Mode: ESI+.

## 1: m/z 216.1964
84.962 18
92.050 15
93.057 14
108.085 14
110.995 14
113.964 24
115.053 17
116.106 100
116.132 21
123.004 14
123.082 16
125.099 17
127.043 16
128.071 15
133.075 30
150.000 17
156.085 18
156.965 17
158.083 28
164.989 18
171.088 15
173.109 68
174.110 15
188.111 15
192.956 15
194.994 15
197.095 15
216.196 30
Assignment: Best ion formula, uncertain: C12H26NO2+. RT = 31 s

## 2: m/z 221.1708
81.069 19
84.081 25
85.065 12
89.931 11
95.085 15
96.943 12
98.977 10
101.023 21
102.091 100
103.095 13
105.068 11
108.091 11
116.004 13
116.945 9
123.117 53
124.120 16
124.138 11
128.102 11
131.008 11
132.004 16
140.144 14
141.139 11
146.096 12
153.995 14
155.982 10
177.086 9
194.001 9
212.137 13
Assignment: No confident formula. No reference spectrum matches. RT = 142 s

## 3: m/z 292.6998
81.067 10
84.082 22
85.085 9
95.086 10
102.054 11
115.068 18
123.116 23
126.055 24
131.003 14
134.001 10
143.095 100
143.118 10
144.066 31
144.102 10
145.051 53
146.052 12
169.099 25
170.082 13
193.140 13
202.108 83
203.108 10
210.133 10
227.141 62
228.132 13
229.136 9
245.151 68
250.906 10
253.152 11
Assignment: Low-mass fragments fit 84.082 C5H10N+. Possible markers: 84.082 (lysine or pipecolate immonium). No confident formula. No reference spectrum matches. RT = 156 s

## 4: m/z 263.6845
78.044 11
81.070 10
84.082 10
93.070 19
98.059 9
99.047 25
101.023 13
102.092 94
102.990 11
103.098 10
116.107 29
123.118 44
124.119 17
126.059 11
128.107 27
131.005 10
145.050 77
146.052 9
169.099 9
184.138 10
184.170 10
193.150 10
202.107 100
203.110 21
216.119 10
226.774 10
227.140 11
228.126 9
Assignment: No confident formula. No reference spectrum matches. RT = 178 s

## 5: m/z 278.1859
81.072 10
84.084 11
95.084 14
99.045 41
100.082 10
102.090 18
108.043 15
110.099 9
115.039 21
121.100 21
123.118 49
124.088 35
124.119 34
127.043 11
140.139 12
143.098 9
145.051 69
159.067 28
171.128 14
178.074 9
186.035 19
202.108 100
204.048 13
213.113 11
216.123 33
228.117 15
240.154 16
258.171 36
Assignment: No confident formula. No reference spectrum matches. RT = 187 s

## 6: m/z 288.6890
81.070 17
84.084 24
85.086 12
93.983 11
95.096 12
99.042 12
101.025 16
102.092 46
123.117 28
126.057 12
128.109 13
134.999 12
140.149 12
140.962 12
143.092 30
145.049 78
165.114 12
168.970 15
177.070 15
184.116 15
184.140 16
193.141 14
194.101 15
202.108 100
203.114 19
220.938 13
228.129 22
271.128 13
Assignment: No confident formula. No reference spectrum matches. RT = 187 s

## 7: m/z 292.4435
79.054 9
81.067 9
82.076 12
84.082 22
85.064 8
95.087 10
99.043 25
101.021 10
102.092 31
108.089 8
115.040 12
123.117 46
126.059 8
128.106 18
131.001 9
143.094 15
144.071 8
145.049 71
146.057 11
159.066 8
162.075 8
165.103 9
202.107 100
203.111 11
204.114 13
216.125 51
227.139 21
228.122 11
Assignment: Low-mass fragments fit 84.082 C5H10N+. Possible markers: 84.082 (lysine or pipecolate immonium). No confident formula. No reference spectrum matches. RT = 193 s

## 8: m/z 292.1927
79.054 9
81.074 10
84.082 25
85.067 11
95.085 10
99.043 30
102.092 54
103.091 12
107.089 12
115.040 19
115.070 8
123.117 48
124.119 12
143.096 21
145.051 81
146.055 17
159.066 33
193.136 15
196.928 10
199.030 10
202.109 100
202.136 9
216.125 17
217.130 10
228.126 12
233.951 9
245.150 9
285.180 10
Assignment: Low-mass fragments fit 84.082 C5H10N+. Possible markers: 84.082 (lysine or pipecolate immonium). No confident formula. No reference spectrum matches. RT = 196 s

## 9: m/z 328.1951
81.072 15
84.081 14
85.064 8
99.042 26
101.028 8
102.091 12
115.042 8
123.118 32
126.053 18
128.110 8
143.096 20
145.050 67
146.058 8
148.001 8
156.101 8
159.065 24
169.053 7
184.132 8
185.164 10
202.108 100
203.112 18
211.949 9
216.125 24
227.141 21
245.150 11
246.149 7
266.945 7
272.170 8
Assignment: Low-mass fragments fit 84.081 C5H10N+. No confident formula. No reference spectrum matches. RT = 199 s

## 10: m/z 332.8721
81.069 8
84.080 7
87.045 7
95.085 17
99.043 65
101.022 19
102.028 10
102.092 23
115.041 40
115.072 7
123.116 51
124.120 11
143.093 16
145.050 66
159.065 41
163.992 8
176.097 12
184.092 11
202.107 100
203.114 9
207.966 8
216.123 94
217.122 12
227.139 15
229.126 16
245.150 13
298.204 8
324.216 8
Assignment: Low-mass fragments fit 87.045 C4H7O2+, 84.080 C5H10N+. No confident formula. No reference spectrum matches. RT = 212 s

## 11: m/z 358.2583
80.947 8
81.070 11 C6H9+
84.080 8 C5H10N+
95.075 11
101.023 18 C4H5O3+
102.091 100 C5H12NO+
103.097 9
118.072 9
123.118 13
124.085 7
128.106 8 C7H14NO+
157.086 13 C8H13O3+
157.106 12
170.906 8
203.005 8
222.012 12
224.942 11
229.956 9
231.952 10
238.949 12
251.959 8
255.041 8
271.207 10
277.946 8
297.201 11
299.185 8 C16H27O5+ (C3H9N lost)
338.399 11
358.256 12 precursor
Assignment: Best ion formula, uncertain: C19H36NO5+. Estimated probability 0.58. RT = 241 s

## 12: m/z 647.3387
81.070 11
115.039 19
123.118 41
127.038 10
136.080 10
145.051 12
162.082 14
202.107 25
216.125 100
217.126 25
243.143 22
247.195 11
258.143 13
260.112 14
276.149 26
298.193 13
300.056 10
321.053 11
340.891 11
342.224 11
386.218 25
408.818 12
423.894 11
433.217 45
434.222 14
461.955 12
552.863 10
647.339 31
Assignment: Low-mass fragments fit 81.070 C6H9+. No confident formula. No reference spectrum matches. RT = 257 s

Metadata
Acquired on: maXis
Method: RPLC positive mode, maXis impact HD
Run type: blank
Dataset: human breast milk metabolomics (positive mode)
